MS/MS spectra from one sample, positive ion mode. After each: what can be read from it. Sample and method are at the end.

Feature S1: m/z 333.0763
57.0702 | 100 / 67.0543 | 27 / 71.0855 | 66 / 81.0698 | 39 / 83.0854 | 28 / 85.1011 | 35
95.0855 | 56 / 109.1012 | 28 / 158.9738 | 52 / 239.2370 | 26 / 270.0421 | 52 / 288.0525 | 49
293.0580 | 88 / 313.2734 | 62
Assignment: Best ion formula, uncertain: C20H13O5+. This spectrum alone may not be enough to confirm it. Some main peaks are unassigned, so the spectrum may be mixed. It comes off at 475 s.

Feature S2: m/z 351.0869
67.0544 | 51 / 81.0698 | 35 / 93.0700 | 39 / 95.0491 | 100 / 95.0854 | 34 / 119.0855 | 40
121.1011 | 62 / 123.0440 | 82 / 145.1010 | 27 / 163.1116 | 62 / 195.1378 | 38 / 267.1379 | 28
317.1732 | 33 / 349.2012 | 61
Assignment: By mass alone: 145.1010 C11H13+, 121.1011 C9H13+, 119.0855 C9H11+, 95.0854 C7H11+, 93.0700 C7H9+, 81.0698 C6H9+, 67.0544 C5H7+. Formula candidates: C17H19O6S+ 0.13; C20H15O6+ 0.10. It comes off at 476 s.

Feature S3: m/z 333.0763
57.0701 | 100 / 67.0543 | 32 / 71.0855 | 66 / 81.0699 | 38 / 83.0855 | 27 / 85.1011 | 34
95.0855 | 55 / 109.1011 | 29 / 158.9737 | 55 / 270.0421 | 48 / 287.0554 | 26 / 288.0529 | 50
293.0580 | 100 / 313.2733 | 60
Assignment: Best ion formula, uncertain: C20H13O5+. This spectrum alone may not be enough to confirm it. Some main peaks are unassigned, so the spectrum may be mixed. It comes off at 476 s.

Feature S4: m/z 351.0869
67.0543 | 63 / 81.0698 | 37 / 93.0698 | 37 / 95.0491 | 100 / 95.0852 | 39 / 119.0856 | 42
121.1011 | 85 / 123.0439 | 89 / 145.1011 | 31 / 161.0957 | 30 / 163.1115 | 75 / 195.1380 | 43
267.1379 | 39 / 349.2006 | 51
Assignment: By mass alone: 145.1011 C11H13+, 121.1011 C9H13+, 119.0856 C9H11+, 95.0852 C7H11+, 93.0698 C7H9+, 81.0698 C6H9+, 67.0543 C5H7+. Formula candidates: C17H19O6S+ 0.17; C20H15O6+ 0.14. It comes off at 476 s.

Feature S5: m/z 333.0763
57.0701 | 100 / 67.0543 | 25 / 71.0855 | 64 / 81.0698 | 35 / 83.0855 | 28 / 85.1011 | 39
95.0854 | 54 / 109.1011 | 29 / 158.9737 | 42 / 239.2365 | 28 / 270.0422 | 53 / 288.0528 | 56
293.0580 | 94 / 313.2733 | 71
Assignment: Best ion formula, uncertain: C20H13O5+. This spectrum alone may not be enough to confirm it. Some main peaks are unassigned, so the spectrum may be mixed. It comes off at 476 s.

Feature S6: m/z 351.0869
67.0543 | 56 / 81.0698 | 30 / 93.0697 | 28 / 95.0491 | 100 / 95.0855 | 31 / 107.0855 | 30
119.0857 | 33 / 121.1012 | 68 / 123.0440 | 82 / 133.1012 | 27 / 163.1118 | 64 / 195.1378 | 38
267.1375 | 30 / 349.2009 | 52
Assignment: By mass alone: 133.1012 C10H13+, 121.1012 C9H13+, 119.0857 C9H11+, 107.0855 C8H11+, 95.0855 C7H11+, 93.0697 C7H9+, 81.0698 C6H9+, 67.0543 C5H7+. Formula candidates: C20H15O6+ 0.19. It comes off at 476 s.

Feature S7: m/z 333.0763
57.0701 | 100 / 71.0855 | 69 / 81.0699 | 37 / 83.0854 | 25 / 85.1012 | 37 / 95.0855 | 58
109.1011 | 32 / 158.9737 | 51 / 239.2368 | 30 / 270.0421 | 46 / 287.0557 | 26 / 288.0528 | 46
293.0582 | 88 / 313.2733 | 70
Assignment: Best ion formula, uncertain: C20H13O5+. This spectrum alone may not be enough to confirm it. Some main peaks are unassigned, so the spectrum may be mixed. It comes off at 476 s.

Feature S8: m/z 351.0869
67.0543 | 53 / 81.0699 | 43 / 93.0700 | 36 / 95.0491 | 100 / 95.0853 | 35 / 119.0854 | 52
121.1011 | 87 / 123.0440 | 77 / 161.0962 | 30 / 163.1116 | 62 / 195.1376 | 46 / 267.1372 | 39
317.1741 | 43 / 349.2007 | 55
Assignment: By mass alone: 121.1011 C9H13+, 119.0854 C9H11+, 95.0853 C7H11+, 93.0700 C7H9+, 81.0699 C6H9+, 67.0543 C5H7+. Formula candidates: C17H19O6S+ 0.15; C20H15O6+ 0.14. It comes off at 476 s.

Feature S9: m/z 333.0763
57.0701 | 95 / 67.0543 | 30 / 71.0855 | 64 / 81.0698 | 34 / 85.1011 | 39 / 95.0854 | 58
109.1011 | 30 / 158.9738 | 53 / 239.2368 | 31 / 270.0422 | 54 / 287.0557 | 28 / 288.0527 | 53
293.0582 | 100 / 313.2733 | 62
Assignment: Best ion formula, uncertain: C20H13O5+. This spectrum alone may not be enough to confirm it. Some main peaks are unassigned, so the spectrum may be mixed. It comes off at 476 s.

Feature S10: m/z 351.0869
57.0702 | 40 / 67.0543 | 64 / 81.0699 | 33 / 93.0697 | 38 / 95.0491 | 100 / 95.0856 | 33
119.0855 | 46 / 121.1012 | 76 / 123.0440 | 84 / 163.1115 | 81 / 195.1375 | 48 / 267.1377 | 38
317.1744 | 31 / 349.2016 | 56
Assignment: By mass alone: 121.1012 C9H13+, 119.0855 C9H11+, 95.0856 C7H11+, 93.0697 C7H9+, 81.0699 C6H9+, 67.0543 C5H7+, 57.0702 C4H9+. Formula candidates: C17H19O6S+ 0.11; C20H15O6+ 0.11. It comes off at 476 s.

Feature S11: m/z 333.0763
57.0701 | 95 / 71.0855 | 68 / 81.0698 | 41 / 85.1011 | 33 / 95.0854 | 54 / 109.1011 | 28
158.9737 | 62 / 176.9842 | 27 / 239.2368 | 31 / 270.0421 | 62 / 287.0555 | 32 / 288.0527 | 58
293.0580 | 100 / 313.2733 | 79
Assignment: Best ion formula, uncertain: C20H13O5+. This spectrum alone may not be enough to confirm it. Some main peaks are unassigned, so the spectrum may be mixed. It comes off at 476 s.

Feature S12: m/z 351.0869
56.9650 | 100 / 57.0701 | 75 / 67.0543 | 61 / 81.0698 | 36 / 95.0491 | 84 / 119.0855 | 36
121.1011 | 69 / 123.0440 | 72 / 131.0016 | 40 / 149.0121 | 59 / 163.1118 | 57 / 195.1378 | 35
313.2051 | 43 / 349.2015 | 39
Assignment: By mass alone: 121.1011 C9H13+, 119.0855 C9H11+, 81.0698 C6H9+, 67.0543 C5H7+, 57.0701 C4H9+. It comes off at 476 s.

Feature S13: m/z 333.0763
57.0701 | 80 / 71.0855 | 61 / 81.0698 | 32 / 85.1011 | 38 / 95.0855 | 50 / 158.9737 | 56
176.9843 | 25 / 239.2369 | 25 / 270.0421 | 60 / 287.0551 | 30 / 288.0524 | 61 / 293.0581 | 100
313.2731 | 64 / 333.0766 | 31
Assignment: Best ion formula, uncertain: C20H13O5+. This spectrum alone may not be enough to confirm it. Some main peaks are unassigned, so the spectrum may be mixed. It comes off at 477 s.

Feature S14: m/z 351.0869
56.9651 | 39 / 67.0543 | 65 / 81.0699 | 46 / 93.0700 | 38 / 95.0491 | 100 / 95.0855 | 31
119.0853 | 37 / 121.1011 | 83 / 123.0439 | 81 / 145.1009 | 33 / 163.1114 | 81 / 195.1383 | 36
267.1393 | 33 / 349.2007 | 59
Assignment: By mass alone: 145.1009 C11H13+, 121.1011 C9H13+, 119.0853 C9H11+, 95.0855 C7H11+, 93.0700 C7H9+, 81.0699 C6H9+, 67.0543 C5H7+. Formula candidates: C20H15O6+ 0.11. It comes off at 477 s.

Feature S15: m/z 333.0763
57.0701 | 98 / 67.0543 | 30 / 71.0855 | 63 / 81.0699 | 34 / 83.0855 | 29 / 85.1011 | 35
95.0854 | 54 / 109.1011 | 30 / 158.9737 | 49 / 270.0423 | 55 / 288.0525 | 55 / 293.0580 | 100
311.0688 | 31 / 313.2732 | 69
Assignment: Best ion formula, uncertain: C20H13O5+. This spectrum alone may not be enough to confirm it. Some main peaks are unassigned, so the spectrum may be mixed. It comes off at 477 s.

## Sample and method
Acquired on: Q Exactive
Run type: standard
Method: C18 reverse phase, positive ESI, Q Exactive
Extract: ethyl acetate
Material: altertoxin II
Study: Chemical and Genetic Fungal Diversity
Keywords: LCMS, ALTERNARIA
MassIVE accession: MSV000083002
